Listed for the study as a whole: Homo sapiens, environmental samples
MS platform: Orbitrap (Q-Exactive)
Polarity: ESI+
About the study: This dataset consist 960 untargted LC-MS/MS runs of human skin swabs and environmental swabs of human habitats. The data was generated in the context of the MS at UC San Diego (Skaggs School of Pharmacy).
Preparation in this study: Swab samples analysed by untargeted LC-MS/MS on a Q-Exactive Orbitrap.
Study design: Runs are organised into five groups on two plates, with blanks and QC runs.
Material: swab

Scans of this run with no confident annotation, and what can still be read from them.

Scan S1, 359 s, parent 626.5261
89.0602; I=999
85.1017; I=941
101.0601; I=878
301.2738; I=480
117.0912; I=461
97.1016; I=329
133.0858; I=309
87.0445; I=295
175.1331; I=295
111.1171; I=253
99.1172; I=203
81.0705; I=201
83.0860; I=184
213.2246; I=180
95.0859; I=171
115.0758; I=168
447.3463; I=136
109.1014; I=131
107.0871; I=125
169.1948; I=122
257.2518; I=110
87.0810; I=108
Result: Small ions: 169.1948 C12H25+, 117.0912 C6H13O2+, 115.0758 C6H11O2+, 111.1171 C8H15+, 109.1014 C8H13+, 101.0601 C5H9O2+, 99.1172 C7H15+, 97.1016 C7H13+, 95.0859 C7H11+, 89.0602 C4H9O2+, 87.0810 C5H11O+, 87.0445 C4H7O2+, 85.1017 C6H13+, 83.0860 C6H11+. Commonly read as 89.0602 (polyethylene glycol unit), though other structures fit.

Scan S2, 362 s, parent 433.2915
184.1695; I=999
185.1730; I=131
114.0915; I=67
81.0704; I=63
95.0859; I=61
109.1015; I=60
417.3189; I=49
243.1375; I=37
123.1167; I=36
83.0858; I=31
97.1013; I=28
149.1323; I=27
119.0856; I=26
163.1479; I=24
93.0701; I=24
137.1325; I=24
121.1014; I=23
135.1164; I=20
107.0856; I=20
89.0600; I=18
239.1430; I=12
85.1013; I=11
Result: Small ions: 114.0915 C6H12NO+, 109.1015 C8H13+, 95.0859 C7H11+, 81.0704 C6H9+.

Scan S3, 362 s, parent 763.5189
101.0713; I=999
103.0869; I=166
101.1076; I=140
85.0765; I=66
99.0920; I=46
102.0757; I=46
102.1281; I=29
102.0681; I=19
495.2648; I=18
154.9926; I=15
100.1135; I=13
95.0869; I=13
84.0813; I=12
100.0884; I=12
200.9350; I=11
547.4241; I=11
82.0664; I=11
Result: Tentative composition C40H75O13+. Another ion of the same compound would help confirm this. Much of the strong signal is not assigned to this ion.

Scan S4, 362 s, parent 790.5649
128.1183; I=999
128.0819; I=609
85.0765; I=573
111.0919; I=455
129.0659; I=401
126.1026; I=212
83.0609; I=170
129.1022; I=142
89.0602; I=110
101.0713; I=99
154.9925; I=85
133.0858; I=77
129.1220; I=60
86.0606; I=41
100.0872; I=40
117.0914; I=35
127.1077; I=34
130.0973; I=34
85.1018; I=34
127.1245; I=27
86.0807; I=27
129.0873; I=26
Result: Tentative composition C40H81NNaO12+. Another ion of the same compound would help confirm this.

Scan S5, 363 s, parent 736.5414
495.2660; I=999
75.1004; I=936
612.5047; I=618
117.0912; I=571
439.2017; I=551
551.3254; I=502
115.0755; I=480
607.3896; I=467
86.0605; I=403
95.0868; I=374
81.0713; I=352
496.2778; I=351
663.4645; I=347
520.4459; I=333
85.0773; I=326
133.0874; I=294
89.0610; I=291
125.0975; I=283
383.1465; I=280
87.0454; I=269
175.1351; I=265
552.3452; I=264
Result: Small ions: 117.0912 C6H13O2+, 115.0755 C6H11O2+, 86.0605 C4H8NO+.

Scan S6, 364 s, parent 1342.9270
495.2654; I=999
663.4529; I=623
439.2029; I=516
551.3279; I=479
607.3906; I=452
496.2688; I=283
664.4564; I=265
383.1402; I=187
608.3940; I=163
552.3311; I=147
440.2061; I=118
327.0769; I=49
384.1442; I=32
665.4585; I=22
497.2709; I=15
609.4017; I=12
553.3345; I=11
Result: Tentative composition C84H130NO8P2+. Another ion of the same compound would help confirm this. Much of the strong signal is not assigned to this ion.

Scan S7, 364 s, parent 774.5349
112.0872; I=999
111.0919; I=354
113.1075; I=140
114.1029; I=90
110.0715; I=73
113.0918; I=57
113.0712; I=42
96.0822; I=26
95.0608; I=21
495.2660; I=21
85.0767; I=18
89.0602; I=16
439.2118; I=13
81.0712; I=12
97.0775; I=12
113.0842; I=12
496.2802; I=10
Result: Small ions: 114.1029 C5H12N3+, 113.1075 C6H13N2+, 112.0872 C5H10N3+, 111.0919 C6H11N2+, 110.0715 C5H8N3+.

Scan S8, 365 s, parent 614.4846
89.0602; I=999 C4H9O2+
133.0859; I=582
85.1025; I=248
125.0961; I=207
95.0858; I=180 C7H11+
97.1016; I=179 C7H13+
81.0705; I=157 C6H9+
177.1123; I=156 C8H17O4+
117.0911; I=149 C6H13O2+
83.0860; I=126 C6H11+
87.0445; I=120 C4H7O2+
107.0870; I=114
109.1016; I=109 C8H13+
597.4581; I=109 C31H65O10+ (NH3 lost)
110.0726; I=109
313.2732; I=109 C19H37O3+
455.3811; I=84
85.0773; I=83
93.0713; I=79
123.1184; I=74
143.1086; I=71
359.2488; I=70
Result: Likely formula C31H64O10 ([M+NH4]+, ion C31H68NO10+). This scan alone may not settle the call. Confidence 0.90.
Candidates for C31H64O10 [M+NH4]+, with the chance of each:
CCCCCCCCCCCCCOCCOCCOCCOCCOCCOCCOCCOCCOCCO, p=38%
CC(C)CCCCCCCCCCOCCOCCOCCOCCOCCOCCOCCOCCOCCO, p=10%
something else, p=52%

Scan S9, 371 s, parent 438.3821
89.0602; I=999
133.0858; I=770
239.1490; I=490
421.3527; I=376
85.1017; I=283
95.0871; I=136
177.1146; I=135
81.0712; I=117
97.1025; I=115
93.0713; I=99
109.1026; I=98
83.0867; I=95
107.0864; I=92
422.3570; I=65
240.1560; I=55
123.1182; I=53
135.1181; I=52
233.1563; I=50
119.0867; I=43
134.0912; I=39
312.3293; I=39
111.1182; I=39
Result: Small ions: 89.0602 C4H9O2+, 85.1017 C6H13+. Commonly read as 89.0602 (polyethylene glycol unit), though other structures fit.

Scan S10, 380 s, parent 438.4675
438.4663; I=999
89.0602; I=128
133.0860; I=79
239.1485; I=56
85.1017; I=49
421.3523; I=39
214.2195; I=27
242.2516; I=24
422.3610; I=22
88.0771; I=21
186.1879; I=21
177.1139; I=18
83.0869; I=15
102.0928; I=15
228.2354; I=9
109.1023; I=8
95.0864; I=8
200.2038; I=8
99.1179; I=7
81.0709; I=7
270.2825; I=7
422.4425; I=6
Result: Small ions: 89.0602 C4H9O2+, 85.1017 C6H13+. Commonly read as 89.0602 (polyethylene glycol unit), though other structures fit.

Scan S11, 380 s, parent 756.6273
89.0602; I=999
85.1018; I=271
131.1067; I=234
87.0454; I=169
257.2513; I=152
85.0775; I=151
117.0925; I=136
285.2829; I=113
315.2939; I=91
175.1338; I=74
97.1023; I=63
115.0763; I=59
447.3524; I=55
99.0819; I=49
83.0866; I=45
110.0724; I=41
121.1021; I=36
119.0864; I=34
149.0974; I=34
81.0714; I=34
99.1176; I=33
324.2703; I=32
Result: Small ions: 131.1067 C7H15O2+, 89.0602 C4H9O2+. Commonly read as 89.0602 (polyethylene glycol unit), though other structures fit.

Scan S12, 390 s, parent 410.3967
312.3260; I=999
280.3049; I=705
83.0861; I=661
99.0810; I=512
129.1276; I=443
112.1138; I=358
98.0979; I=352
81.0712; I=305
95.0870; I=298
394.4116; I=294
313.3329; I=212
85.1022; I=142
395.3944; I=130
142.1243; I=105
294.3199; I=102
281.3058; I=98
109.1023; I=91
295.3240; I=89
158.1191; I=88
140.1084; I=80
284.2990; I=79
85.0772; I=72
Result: Small ions: 129.1276 C8H17O+, 99.0810 C6H11O+, 83.0861 C6H11+.

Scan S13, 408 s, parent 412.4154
83.0861; I=999 C6H11+
129.1275; I=971 C8H17O+
101.0964; I=536 C6H13O+
366.3743; I=254 C24H48NO+ (C2H6O lost)
130.1324; I=143
95.0867; I=65
109.1023; I=63
85.0772; I=60
367.3813; I=56
84.0902; I=54
284.2985; I=45
121.1023; I=37
232.1106; I=36
85.1023; I=34
239.2503; I=33
222.0762; I=30
112.0872; I=30
Result: Tentative composition C26H54NO2+. Confidence 0.62.

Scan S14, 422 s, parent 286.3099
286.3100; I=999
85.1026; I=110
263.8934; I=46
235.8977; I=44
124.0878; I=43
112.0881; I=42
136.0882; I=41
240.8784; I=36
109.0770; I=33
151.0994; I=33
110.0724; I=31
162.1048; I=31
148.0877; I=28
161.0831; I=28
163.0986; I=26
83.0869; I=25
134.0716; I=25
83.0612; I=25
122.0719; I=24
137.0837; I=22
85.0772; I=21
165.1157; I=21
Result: Ion formula C18H40NO+; adduct and structure open. This scan alone may not settle the call.

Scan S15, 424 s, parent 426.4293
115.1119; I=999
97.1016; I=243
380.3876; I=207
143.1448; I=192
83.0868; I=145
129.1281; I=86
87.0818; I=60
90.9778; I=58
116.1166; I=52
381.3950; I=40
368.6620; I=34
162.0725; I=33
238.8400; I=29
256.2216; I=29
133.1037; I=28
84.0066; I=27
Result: Tentative formulas, best first: C27H56NO2+ (score 0.59, explains 43%). If right, neutral C27H55NO2, [M+H]+. Under C27H56NO2+: fragments: 380.3876 C25H50NO+, 129.1281 C8H17O+, 115.1119 C7H15O+, 97.1016 C7H13+. Mass differences fit C2H6O to 380.3876.

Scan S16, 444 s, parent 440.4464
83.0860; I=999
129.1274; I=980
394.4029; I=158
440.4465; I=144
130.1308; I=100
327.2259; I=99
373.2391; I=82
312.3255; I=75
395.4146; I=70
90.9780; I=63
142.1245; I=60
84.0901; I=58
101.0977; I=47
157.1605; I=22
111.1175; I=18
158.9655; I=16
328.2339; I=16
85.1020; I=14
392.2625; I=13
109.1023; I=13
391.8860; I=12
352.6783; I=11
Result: Tentative formulas, best first: C28H58NO2+ (score 0.78, explains 46%). If right, neutral C28H57NO2, [M+H]+. Under C28H58NO2+: fragment formulas: 394.4029 C26H52NO+, 312.3255 C20H42NO+, 129.1274 C8H17O+, 83.0860 C6H11+.

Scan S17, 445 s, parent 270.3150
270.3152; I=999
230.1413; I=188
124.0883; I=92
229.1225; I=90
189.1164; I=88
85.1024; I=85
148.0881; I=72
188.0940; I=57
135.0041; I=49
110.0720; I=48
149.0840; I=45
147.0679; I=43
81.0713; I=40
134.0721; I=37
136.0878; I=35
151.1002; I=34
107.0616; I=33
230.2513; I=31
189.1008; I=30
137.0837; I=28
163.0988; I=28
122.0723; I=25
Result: Ion formula C18H40N+; adduct and structure open.
